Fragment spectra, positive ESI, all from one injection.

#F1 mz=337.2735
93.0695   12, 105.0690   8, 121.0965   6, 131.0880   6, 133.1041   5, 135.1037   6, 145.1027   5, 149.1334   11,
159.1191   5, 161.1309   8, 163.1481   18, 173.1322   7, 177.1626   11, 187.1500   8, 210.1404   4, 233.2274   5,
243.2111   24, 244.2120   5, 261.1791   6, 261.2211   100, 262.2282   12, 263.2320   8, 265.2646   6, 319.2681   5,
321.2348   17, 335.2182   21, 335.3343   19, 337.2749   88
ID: Likely formula C21H36O3 ([M+H]+, ion C21H37O3+). RT 6.1 min.
Fragment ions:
  93.0695 C7H9+
  105.0690 C8H9+
  145.1027 C11H13+ (C10H24O3 lost)
  149.1334 C11H17+ (C10H20O3 lost)
  161.1309 C12H17+ (C9H20O3 lost)
  163.1481 C12H19+ (C9H18O3 lost)
  173.1322 C13H17+ (C8H20O3 lost)
  177.1626 C13H21+ (C8H16O3 lost)
  233.2274 C17H29+ (C4H8O3 lost)
  243.2111 C18H27+ (C3H10O3 lost)
  261.2211 C18H29O+ (C3H8O2 lost)
  337.2749 precursor
Chance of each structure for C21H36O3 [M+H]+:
  20% 2-methoxyethyl (6Z,9Z,12Z)-octadeca-6,9,12-trienoate, CCCCCC=CCC=CCC=CCCCCC(=O)OCCOC
  16% 3-hydroxypropyl (6Z,9Z,12Z)-octadeca-6,9,12-trienoate, CCCCCC=CCC=CCC=CCCCCC(=O)OCCCO
  5% 2-methoxyethyl (9Z,12Z,15Z)-octadeca-9,12,15-trienoate, CCC=CCC=CCC=CCCCCCCCC(=O)OCCOC
  4% 3-hydroxypropyl (9Z,12Z,15Z)-octadeca-9,12,15-trienoate, CCC=CCC=CCC=CCCCCCCCC(=O)OCCCO
  55% something else

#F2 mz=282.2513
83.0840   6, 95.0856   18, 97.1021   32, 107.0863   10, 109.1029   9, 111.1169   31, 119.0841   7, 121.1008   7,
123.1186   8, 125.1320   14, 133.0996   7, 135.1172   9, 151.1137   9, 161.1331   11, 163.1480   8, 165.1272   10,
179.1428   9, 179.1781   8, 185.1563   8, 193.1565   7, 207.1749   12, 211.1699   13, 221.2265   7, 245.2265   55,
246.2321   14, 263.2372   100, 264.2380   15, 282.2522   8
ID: Tentative composition C18H33O2+. The selected precursor is its M+1 isotope peak. RT 6.1 min.

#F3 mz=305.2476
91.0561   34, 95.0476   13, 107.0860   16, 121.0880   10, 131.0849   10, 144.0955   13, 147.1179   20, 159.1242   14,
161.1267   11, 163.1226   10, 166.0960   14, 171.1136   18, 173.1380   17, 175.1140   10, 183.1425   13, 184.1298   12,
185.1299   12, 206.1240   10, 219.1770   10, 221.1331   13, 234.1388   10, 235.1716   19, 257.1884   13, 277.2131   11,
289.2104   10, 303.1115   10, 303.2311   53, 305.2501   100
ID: Tentative composition C20H33O2+. RT 6.2 min.

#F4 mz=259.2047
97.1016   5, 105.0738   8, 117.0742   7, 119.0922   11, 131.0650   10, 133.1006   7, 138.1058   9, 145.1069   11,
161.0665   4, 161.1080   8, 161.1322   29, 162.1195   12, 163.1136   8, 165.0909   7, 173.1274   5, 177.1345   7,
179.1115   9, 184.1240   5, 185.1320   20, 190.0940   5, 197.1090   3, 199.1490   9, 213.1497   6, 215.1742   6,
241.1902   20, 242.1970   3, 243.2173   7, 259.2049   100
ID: Tentative composition C18H27O+. RT 6.2 min.

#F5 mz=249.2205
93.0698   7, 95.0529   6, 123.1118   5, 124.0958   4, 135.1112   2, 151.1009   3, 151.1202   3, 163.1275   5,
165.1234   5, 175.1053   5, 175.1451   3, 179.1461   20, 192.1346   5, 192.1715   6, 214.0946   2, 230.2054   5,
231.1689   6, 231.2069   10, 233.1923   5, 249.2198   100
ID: Tentative composition C17H29O+. May be an in-source fragment. RT 6.2 min.

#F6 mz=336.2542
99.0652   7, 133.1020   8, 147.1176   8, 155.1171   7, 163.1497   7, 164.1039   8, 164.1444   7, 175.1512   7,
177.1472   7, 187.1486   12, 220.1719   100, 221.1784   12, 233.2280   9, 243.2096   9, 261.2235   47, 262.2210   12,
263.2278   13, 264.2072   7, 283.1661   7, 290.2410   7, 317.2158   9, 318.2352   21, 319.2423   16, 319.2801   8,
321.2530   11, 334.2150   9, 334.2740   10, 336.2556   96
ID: Tentative composition C20H34NO3+. RT 6.2 min.
Fragment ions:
  133.1020 C10H13+
  147.1176 C11H15+ (C9H19NO3 lost)
  163.1497 C12H19+ (C8H15NO3 lost)
  164.1444 C11H18N+ (C9H16O3 lost)
  177.1472 C9H21O3+ (C11H13N lost)
  187.1486 C14H19+ (C6H15NO3 lost)
  220.1719 C14H22NO+ (C6H12O2 lost)
  233.2280 C17H29+ (C3H5NO3 lost)
  243.2096 C18H27+ (C2H7NO3 lost)
  261.2235 C18H29O+ (C2H5NO2 lost)
  336.2556 precursor

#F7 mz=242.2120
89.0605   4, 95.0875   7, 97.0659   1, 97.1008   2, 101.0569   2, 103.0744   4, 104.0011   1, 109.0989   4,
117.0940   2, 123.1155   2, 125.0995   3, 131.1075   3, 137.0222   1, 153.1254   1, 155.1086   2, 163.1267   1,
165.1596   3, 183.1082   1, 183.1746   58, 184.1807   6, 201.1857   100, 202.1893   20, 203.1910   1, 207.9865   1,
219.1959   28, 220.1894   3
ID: Tentative composition C14H28NO2+. RT 6.2 min.
Fragment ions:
  183.1746 C12H23O+ (C2H5NO lost)
  201.1857 C12H25O2+ (C2H3N lost)

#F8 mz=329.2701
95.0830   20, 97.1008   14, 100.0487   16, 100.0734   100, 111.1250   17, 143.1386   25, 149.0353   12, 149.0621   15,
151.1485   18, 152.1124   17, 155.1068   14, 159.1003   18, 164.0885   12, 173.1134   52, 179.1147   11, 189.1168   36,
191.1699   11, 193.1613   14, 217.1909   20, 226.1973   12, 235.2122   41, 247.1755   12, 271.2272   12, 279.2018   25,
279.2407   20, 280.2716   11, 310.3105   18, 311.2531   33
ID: Fragments with one fitting formula: 100.0487 C3H6N3O+, 97.1008 C7H13+. RT 6.3 min.

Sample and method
Source given for the study: environmental samples
Mass spectrometer: maXis
Study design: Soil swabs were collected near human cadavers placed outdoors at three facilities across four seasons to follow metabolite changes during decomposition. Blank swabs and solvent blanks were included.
Setting: semi-arid steppe facility
Material: soil swab near human cadaver
Treatment: cadaver decomposition
Method: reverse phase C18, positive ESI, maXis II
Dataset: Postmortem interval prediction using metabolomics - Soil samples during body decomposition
